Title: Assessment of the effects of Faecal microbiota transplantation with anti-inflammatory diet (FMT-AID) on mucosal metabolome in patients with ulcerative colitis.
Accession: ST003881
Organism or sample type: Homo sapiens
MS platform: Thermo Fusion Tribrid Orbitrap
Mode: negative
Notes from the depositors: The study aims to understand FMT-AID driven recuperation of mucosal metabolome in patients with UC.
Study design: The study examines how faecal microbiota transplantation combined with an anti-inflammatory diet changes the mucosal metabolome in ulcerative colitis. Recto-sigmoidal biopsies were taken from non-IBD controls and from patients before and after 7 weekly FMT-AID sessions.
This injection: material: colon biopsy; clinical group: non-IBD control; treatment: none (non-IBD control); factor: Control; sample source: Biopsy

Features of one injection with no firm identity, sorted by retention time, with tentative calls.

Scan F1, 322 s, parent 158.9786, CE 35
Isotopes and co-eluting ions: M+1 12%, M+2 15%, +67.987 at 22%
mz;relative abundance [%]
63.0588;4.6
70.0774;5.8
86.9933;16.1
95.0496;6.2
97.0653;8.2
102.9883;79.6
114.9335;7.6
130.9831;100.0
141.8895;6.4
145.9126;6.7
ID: Probably not a sample metabolite as such: magnesium adduct ion, MgC3H3O6-. Estimated probability 0.86.

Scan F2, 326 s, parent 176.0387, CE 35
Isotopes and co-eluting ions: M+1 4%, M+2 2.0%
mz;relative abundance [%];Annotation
84.0449;27.8;C4H6NO- (loss of C2H4O2S)
98.0244;100.0;C4H4NO2- (loss of C2H6OS)
112.1315;20.0;
117.9278;22.4;
118.9656;20.6;
128.0349;43.0;C5H6NO3- (loss of CH4S)
146.9602;21.3;
147.9637;25.8;
148.0395;18.8;
ID: The ion is C6H10NO3S-. This scan alone may not settle the call. Estimated probability 0.93.

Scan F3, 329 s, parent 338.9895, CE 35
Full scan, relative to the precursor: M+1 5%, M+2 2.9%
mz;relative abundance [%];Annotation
78.9586;45.3;O3P-
96.9692;100.0;H2O4P-
116.0499;6.4;
158.9248;7.6;
176.9350;4.3;
203.0819;37.5;
225.0639;23.3;
241.0112;14.6;C6H10O8P- (loss of H3PO4)
271.0690;13.5;
293.0512;5.2;
338.9877;16.7;precursor
ID: Likely formula C6H14O12P2 ([M-H]-, ion C6H13O12P2-). Likely class: Organooxygen compounds. This scan alone may not settle the call. Estimated probability 0.93.
Possible structures for C6H14O12P2 [M-H]- (probability): Fructose 2,6-bisphosphate, O=P(O)(O)OCC1OC(CO)(OP(=O)(O)O)C(O)C1O, p=0.29 | 1,6-di-O-phosphono-fructose, O=C(COP(=O)(O)O)C(O)C(O)C(O)COP(=O)(O)O, p=0.16 | Fosfructose, O=P(O)(O)OCC1OC(O)(COP(=O)(O)O)C(O)C1O, p=0.14 | O=C(C(CO)OP(=O)(O)O)C(O)C(O)COP(=O)(O)O, p=0.06 | O=P(O)(O)OCC1OC(O)C(O)C(OP(=O)(O)O)C1O, p=0.06 | something else, p=0.29

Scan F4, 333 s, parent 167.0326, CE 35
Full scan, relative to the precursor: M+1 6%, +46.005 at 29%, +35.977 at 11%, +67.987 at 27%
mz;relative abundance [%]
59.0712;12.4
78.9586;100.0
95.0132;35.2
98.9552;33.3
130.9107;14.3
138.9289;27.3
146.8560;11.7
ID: Reads as inorganic or metal-containing ion. Estimated probability 0.80.

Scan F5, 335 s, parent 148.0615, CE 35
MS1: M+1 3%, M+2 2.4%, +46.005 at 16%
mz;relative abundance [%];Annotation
56.9166;14.0;
70.0293;59.2;C3H4NO- (loss of C2H6O3)
88.9992;14.5;
101.0489;13.4;
110.9920;13.0;
120.0661;100.0;C4H10NO3- (loss of CO)
120.8764;15.9;
124.9476;12.1;
ID: Likely formula C5H11NO4 ([M-H]-, ion C5H10NO4-). This scan alone may not settle the call. Estimated probability 0.92.
Possible structures for C5H11NO4 [M-H]- (probability): N-[1,3-dihydroxy-2-(hydroxymethyl)propan-2-yl]formamide, O=CNC(CO)(CO)CO, p=0.44 | N-(2,3,4-trihydroxybutyl)formamide, O=CNCC(O)C(O)CO, p=0.04 | N-(1,3,4-trihydroxybutan-2-yl)formamide, O=CNC(CO)C(O)CO, p=0.03 | something else, p=0.49

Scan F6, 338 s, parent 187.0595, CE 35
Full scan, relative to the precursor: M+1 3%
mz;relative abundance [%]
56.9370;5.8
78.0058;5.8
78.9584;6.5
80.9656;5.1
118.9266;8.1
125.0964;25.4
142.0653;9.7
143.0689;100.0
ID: The ion is C11H8NO2-. What was isolated is the M+1 isotope of that ion.

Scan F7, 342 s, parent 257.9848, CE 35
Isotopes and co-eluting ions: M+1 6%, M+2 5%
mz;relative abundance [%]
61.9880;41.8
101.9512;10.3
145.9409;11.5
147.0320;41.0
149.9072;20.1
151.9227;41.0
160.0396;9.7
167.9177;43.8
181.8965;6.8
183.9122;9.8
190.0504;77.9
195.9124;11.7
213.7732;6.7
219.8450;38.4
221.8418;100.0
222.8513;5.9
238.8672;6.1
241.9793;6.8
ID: Reads as inorganic or metal-containing ion. This scan alone may not settle the call. Estimated probability 0.78.

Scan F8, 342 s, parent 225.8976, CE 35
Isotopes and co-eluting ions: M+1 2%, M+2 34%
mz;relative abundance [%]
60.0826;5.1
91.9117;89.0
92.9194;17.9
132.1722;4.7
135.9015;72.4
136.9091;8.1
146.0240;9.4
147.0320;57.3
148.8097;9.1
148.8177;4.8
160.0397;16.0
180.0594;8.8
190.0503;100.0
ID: Reads as inorganic or metal-containing ion. Estimated probability 0.80.

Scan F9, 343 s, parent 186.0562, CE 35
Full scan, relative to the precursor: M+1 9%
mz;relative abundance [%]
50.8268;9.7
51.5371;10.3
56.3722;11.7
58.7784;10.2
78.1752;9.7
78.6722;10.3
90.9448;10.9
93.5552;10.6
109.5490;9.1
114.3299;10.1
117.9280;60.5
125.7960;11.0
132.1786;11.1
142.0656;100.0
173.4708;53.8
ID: Likely formula C11H9NO2 ([M-H]-, ion C11H8NO2-). Some main peaks are unassigned, so the spectrum may be mixed.

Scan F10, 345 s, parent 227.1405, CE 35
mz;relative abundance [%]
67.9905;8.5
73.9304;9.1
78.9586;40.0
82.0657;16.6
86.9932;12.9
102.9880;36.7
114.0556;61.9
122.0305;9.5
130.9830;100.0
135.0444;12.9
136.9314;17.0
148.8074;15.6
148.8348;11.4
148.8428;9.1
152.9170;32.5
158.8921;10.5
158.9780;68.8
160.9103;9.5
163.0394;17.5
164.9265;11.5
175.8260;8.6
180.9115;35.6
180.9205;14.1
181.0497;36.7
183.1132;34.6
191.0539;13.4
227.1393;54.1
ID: Tentative composition C11H19N2O3-. Some main peaks are unassigned, so the spectrum may be mixed. The spectrum may be mixed.

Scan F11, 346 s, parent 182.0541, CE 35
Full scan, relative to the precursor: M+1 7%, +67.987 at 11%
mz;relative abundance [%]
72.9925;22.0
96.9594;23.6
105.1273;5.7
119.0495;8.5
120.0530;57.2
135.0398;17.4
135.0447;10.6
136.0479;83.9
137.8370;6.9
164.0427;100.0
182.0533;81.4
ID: Tentative composition C9H9O4-. What was isolated is the M+1 isotope of that ion.

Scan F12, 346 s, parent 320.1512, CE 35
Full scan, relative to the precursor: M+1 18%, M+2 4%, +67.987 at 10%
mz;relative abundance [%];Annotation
78.9587;34.4;
86.0243;7.3;C3H4NO2-
91.0548;12.7;C7H7-
97.0653;4.3;C6H9O-
98.9387;7.8;
100.9330;7.8;
110.0243;100.0;C5H4NO2-
111.0080;7.0;C5H3O3-
118.0658;31.6;C8H8N-
119.0497;7.6;C8H7O-
128.0347;31.4;C5H6NO3- (loss of C12H16O2)
131.8504;4.2;
147.0445;22.2;C9H7O2- (loss of C8H15NO3)
164.0710;23.2;C9H10NO2- (loss of C8H12O3)
172.1515;4.2;
210.1281;81.2;C15H16N- (loss of C2H6O5)
228.1382;6.8;C15H18NO- (loss of C2H4O4)
240.0509;35.2;
258.1491;7.2;C16H20NO2- (loss of CH2O3)
265.0311;4.5;
272.1278;17.5;C16H18NO3- (loss of CH4O2)
274.0057;8.6;
282.0091;4.2;
298.2427;4.6;
302.1383;11.5;C17H20NO4- (loss of H2O)
302.7440;4.5;
320.1492;38.3;precursor
ID: Tentative composition C17H22NO5-. Estimated probability 0.59.

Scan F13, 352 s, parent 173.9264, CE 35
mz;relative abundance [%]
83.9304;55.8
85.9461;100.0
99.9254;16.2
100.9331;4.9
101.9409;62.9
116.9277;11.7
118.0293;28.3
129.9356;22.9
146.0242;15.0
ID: Reads as inorganic or metal-containing ion. Estimated probability 0.80. The spectrum may be mixed.

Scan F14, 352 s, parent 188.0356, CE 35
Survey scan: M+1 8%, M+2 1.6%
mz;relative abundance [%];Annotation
56.9224;6.4;
67.0450;6.7;
104.0779;6.0;
125.8728;10.8;
131.0368;9.5;
132.0450;46.6;C8H6NO- (loss of C2O2)
141.8675;28.1;
143.8981;12.1;
159.0318;14.0;C9H5NO2-•
159.8930;10.3;
160.0397;100.0;C9H6NO2- (loss of CO)
179.1959;9.0;
183.1908;6.5;
188.0345;59.4;precursor
ID: Likely formula C10H7NO3 ([M-H]-, ion C10H6NO3-). This scan alone may not settle the call. Estimated probability 0.90.
Possible structures for C10H7NO3 [M-H]- (probability): O=C1C=CC(=O)N1c1ccc(O)cc1, p=0.06 | O=CC(=O)c1c[nH]c2ccc(O)cc12 (in silico), p=0.04 | Petchine, O=c1ccoc(-c2ccc(O)cn2)c1, p=0.04 | something else, p=0.86

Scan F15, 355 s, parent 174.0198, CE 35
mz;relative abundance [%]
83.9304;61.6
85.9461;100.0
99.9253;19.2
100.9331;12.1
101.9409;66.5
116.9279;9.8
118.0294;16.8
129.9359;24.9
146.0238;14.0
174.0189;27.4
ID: Reads as inorganic or metal-containing ion. Estimated probability 0.65. The spectrum may be mixed.

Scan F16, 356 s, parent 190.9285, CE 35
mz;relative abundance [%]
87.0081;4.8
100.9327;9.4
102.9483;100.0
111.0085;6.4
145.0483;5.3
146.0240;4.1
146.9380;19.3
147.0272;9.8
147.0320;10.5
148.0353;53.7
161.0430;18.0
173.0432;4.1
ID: Reads as inorganic or metal-containing ion. This scan alone may not settle the call. Estimated probability 0.78. The spectrum may be mixed.

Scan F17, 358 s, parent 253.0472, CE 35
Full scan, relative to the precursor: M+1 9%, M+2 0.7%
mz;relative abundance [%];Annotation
61.9879;72.6;
116.9280;10.8;
146.0241;10.8;
147.0320;51.9;C8H5NO2-•
160.0399;14.3;C9H6NO2- (loss of CH3NO4)
190.0503;100.0;
ID: The ion is C10H9N2O6-. Estimated probability 0.99.

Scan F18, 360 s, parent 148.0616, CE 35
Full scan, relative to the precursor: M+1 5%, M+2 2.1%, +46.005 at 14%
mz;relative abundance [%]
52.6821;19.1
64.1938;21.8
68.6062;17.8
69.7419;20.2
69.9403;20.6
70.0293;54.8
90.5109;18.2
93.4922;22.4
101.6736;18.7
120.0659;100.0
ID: Tentative composition C5H10NO4-. Some main peaks are unassigned, so the spectrum may be mixed.

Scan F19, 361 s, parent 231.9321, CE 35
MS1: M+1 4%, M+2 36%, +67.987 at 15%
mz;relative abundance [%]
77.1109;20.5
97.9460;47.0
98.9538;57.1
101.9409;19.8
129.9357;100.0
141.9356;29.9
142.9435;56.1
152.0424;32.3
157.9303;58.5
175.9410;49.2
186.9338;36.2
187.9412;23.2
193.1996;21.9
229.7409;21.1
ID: Reads as inorganic or metal-containing ion. Estimated probability 0.80.
